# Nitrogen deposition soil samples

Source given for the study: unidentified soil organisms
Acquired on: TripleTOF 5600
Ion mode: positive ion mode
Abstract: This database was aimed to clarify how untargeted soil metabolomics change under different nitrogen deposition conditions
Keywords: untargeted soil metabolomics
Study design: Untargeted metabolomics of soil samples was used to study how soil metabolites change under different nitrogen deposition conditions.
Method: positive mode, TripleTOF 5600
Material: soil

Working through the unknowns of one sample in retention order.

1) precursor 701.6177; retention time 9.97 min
	[131.0854]=3
	[355.2973]=8
	[384.3253]=49 <C26H42NO+>
	[401.3512]=41 <C26H45N2O+>
	[665.5930]=100
	[666.6032]=6
	[683.6068]=18 <C44H79N2O3+ loss of H2O>
	[701.6152]=32 <precursor>
Call: Best ion formula, uncertain: C44H81N2O4+. Likely class: Fatty Acyls. Estimated probability 0.83.

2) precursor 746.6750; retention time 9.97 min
	[131.0855]=4
	[355.2987]=6 <C25H39O+>
	[367.3010]=3
	[384.3268]=45 <C26H42NO+>
	[401.3519]=30 <C26H45N2O+>
	[665.5993]=100 <C44H77N2O2+ loss of C2H11NO2>
	[666.6021]=3
	[683.6032]=20
	[693.6233]=4
	[701.6193]=50 <C44H81N2O4+ loss of C2H7N>
	[746.6732]=5 <precursor>
Call: Best ion formula, uncertain: C46H88N3O4+. Another ion of the same compound would help confirm this. Estimated probability 0.56.

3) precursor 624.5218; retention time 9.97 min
	[95.0869]=6
	[121.1036]=3
	[311.2610]=18 <C22H33N+•>
	[339.2936]=6
	[353.2651]=7
	[415.3831]=3
	[424.3636]=11
	[571.4782]=4
	[571.4883]=9
	[588.5395]=5
	[589.4822]=100 <C37H65O5+ loss of H2O + NH3>
	[606.5430]=31
	[606.5688]=6
	[607.4728]=11
	[624.5287]=9
Call: Best ion formula, uncertain: C37H70NO6+. Estimated probability 0.64.
Chance of each structure for C37H66O6 [M+NH4]+: Reticulatacin-10-one, CCCCCCCCCCCCC(O)C1CCC(C(O)CCCCCCC(=O)CCCCCCCC2=CC(C)OC2=O)O1, p=0.18; gigantrionenin, CCCCCCCCCCCCC=CCCC(O)C(O)CCC(O)C1CCC(CCCCCCCC2=CC(C)OC2=O)O1, p=0.10; muricin I, CCCCCC=CCCC(O)C(O)CCCCC(O)C1CCC(CCCCCCCCCCCCC2=CC(C)OC2=O)O1, p=0.09; rollidecin D, CCCCCCCCCCCCC(O)C1CCC(C2CCC(CCCCCCCCCC(O)CC3=CC(C)OC3=O)O2)O1, p=0.08; 4-deoxycoriacin, CCCCCCCCCCCCC(O)C(O)CCC=CCCC(O)C1CCC(CCCCCCCC2=CC(C)OC2=O)O1, p=0.05; none of these, p=0.50

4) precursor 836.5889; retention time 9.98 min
	[199.1339]=8 <C11H19O3+>
	[375.2542]=8 <C23H35O4+>
	[391.2505]=4
	[409.2779]=4 <C20H41O8+>
	[427.2801]=10
	[445.2965]=16 <C27H41O5+>
	[453.3141]=4 <C33H41O+>
	[509.3594]=6
	[527.3803]=7 <C26H55O10+>
	[545.3846]=11 <C33H53O6+>
	[563.3973]=10 <C33H55O7+>
	[613.4246]=4
	[631.4248]=15 <C37H59O8+>
	[765.5321]=6 <C47H73O8+ loss of H9NO3>
	[783.5435]=28 <C47H75O9+ loss of 2 H2O + NH3>
	[801.5524]=87 <C47H77O10+ loss of H2O + NH3>
	[819.5588]=100 <C47H79O11+ loss of NH3>
	[836.5923]=62 <precursor>
Call: Ion C47H82NO11+, likely [M+NH4]+ of C47H78O11; structure open. Estimated probability 0.82.

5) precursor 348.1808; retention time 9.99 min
	[65.0397]=3
	[79.0547]=4 <C6H7+>
	[87.0441]=4
	[91.0571]=4
	[103.0541]=3
	[105.0705]=27 <C8H9+>
	[107.0506]=34
	[109.0686]=4
	[115.0552]=5 <C9H7+>
	[117.0699]=4 <C9H9+>
	[119.0475]=5
	[119.0848]=7 <C9H11+>
	[121.0615]=5
	[121.0658]=3
	[131.0537]=9
	[133.0652]=100 <C9H9O+>
	[135.0809]=6 <C9H11O+>
	[145.0649]=17 <C10H9O+>
	[147.0798]=7 <C10H11O+>
	[159.0843]=4
	[163.0750]=15 <C10H11O2+ loss of C9H15NO3>
	[163.0891]=4
	[181.0862]=13 <C10H13O3+ loss of C9H13NO2>
	[207.1074]=6
Call: Ion C19H26NO5+, likely [M+NH4]+ of C19H22O5; structure open. Estimated probability 0.73.
Chance of each structure for C19H22O5 [M+NH4]+: OCC(O)COc1ccc(Cc2ccc(OCC3CO3)cc2)cc1, p=0.14; OCC(O)COc1ccccc1Cc1ccccc1OCC1CO1, p=0.06; OCC(O)COc1ccccc1Cc1ccc(OCC2CO2)cc1, p=0.05; none of these, p=0.75

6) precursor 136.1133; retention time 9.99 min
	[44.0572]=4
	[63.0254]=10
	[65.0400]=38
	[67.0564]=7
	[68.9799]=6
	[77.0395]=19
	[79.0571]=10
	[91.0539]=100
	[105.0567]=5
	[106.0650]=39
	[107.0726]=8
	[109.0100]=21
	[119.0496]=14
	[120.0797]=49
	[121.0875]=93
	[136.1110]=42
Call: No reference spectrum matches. Formula: undetermined. Mass differences fit C3H9N to 77.0395. Small ions: 106.0650 C7H8N+, 91.0539 C7H7+, 77.0395 C6H5+. Commonly read as 91.0539 (benzyl or tropylium), though other structures fit.

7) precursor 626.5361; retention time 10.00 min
	[81.0724]=4
	[95.0893]=4
	[109.0977]=8
	[135.1198]=6
	[163.0724]=3
	[251.1091]=3
	[252.2026]=3
	[261.2249]=3
	[309.2373]=6
	[311.2706]=6
	[337.2734]=6 <C21H37O3+>
	[339.2870]=20
	[340.2774]=5
	[423.3672]=7
	[572.5029]=9 <C37H66NO3+ loss of 3 H2O>
	[573.4857]=100 <C37H65O4+ loss of 2 H2O + NH3>
	[590.5107]=6 <C37H68NO4+ loss of 2 H2O>
	[590.5478]=21
	[591.4841]=19
	[591.5052]=17
	[591.5269]=10
	[608.5251]=6 <C37H70NO5+ loss of H2O>
	[608.5507]=19
	[609.4146]=6
Call: Best ion formula, uncertain: C37H72NO6+. Estimated probability 0.89.

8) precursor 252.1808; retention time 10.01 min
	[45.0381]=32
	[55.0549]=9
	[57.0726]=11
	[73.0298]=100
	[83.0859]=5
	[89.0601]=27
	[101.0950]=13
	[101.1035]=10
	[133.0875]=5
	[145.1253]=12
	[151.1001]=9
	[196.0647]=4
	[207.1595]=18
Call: Ion formula C11H26NO5+; adduct and structure open. Another ion of the same compound would help confirm this.
